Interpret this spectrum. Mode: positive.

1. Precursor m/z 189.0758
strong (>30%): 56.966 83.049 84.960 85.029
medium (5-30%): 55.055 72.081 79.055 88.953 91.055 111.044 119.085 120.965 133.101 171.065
Precursor loses H2O to 171.065. Ion formula probably C8H13O5+. Eluted at 355 s.

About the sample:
MS platform: Q Exactive Plus
Run type: blank
Method: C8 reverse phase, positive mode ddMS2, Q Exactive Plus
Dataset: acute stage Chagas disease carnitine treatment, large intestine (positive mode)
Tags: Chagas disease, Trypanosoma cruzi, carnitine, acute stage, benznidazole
